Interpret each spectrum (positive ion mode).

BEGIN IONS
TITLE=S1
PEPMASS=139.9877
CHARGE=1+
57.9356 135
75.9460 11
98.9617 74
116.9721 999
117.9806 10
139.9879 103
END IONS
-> Likely inorganic or metal-containing ion. Estimated probability 0.80. Retention time: 588 s.

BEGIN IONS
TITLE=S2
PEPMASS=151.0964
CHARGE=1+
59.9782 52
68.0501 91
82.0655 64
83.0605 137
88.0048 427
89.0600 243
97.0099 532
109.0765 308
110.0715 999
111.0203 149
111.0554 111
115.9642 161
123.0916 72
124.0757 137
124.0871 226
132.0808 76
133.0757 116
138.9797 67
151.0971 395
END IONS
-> Mass differences fit HCN to 124.0871. By mass alone: 124.0871 C6H10N3+, 123.0916 C7H11N2+, 110.0715 C5H8N3+, 109.0765 C6H9N2+, 89.0600 C4H9O2+, 83.0605 C4H7N2+, 82.0655 C5H8N+, 68.0501 C4H6N+. No confident formula. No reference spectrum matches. Retention time: 704 s.

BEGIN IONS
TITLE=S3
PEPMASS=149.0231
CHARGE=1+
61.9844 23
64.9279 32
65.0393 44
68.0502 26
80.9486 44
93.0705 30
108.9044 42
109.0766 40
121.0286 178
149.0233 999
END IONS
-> Composition C8H5O3+; not identified further. Retention time: 540 s.

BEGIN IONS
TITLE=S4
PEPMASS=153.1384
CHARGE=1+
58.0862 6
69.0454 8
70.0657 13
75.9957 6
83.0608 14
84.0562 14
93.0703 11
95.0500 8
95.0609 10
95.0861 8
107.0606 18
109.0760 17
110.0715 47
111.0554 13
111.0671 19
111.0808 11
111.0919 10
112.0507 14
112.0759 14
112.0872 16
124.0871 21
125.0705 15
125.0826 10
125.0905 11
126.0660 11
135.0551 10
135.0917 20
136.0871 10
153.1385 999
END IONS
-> Composition C9H17N2+; not identified further. A better scan would help confirm this. Retention time: 705 s.

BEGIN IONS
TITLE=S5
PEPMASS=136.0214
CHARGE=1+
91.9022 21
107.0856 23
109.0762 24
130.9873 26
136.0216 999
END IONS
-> Ion formula probably C7H6NS+. Retention time: 561 s.

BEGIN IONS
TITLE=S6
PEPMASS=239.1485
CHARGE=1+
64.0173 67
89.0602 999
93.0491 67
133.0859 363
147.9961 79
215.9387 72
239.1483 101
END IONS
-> [M+H]+ of C10H22O6, probably pentaethylene glycol, OCCOCCOCCOCCOCCO. Estimated probability 0.71. Retention time: 702 s.
Fragment ions: 89.0602 = C4H9O2+ from *CCOCCO; 133.0859 = C6H13O3+ from *CCOCCOCCO; 239.1483 = precursor
Ranked candidates for C10H22O6 [M+H]+: pentaethylene glycol, OCCOCCOCCOCCOCCO 0.71; something else 0.29

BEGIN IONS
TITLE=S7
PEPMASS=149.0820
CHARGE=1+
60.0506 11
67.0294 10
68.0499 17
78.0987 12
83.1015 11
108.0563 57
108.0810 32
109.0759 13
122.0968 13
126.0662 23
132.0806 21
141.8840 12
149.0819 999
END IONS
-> Composition C7H9N4+; not identified further. A better scan would help confirm this. Retention time: 704 s.

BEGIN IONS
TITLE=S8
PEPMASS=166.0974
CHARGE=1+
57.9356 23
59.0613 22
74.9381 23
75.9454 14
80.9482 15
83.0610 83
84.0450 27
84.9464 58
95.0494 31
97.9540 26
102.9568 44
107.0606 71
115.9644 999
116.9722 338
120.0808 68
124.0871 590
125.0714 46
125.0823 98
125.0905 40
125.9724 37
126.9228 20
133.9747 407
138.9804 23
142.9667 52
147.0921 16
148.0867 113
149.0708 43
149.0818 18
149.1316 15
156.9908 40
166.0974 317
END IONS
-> Composition C8H12N3O+; not identified further. A better scan would help confirm this. Much of the strong signal is not assigned to this ion. Retention time: 532 s.

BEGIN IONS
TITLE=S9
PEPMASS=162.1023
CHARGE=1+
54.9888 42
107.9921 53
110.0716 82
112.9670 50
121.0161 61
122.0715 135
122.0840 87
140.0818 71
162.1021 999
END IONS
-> Likely formula C9H11N3 ([M+H]+, ion C9H12N3+). Estimated probability 0.78. Retention time: 705 s.
Fragment ions: 110.0716 = C5H8N3+ loss of C4H4; 122.0715 = C6H8N3+ loss of C3H4; 122.0840 = C7H10N2+•; 162.1021 = precursor

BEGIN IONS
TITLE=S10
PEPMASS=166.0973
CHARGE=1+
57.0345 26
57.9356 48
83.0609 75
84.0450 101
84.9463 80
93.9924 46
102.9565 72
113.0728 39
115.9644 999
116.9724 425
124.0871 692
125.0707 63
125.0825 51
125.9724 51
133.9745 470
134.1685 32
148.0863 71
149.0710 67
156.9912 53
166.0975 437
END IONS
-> Composition C8H12N3O+; not identified further. A better scan would help confirm this. Much of the strong signal is not assigned to this ion. Retention time: 563 s.

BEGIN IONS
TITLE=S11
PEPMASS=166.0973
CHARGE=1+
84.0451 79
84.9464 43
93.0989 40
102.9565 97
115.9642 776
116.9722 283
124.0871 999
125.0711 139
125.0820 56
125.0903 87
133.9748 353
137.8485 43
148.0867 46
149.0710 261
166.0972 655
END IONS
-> Composition C8H12N3O+; not identified further. A better scan would help confirm this. Retention time: 703 s.

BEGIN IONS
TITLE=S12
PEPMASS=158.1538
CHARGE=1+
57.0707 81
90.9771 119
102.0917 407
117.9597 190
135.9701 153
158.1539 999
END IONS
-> Likely formula C9H19NO ([M+H]+, ion C9H20NO+). Estimated probability 0.90. Retention time: 553 s.
Fragment ions: 57.0707 = C4H9+; 102.0917 = C5H12NO+ loss of C4H8; 158.1539 = precursor
Ranked candidates for C9H19NO [M+H]+: N,N-dibutylformamide, CCCCN(C=O)CCCC 0.43; N-tert-butyl-2,2-dimethylpropanamide, CC(C)(C)NC(=O)C(C)(C)C 0.07; something else 0.50

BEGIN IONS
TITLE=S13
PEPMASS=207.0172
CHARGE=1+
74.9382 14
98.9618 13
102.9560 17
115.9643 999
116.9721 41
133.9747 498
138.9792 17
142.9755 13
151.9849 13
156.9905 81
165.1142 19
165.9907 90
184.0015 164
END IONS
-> Likely inorganic or metal-containing ion. A better scan would help confirm this. Estimated probability 0.78. Retention time: 577 s.

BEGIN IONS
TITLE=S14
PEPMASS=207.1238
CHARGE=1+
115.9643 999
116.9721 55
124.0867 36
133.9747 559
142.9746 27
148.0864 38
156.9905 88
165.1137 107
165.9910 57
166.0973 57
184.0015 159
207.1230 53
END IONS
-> Composition C10H15N4O+; not identified further. A better scan would help confirm this. Much of the strong signal is not assigned to this ion. Retention time: 530 s.

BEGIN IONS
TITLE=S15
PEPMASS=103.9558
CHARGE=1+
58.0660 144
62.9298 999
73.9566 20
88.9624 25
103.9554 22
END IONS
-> Likely inorganic or metal-containing ion. A better scan would help confirm this. Estimated probability 0.77. Retention time: 549 s.

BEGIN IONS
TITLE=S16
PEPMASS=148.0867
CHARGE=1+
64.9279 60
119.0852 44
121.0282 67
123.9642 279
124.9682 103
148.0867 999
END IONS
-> Ion formula probably C8H10N3+. A better scan would help confirm this. Retention time: 559 s.

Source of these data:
Species: Rattus norvegicus
Mass spectrometer: Q Exactive
Latitude and longitude as deposited: 42.06 N, 87.67 W
Treatment: prebiotic diet (GOS and polydextrose)
Extract: methanol-water methanol-water (1:1)
Strain: Sprague Dawley
Material: feces
Time: time point 1
Method: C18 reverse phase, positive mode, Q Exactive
Data set: ONR Primary - Stool and Plasma
Repository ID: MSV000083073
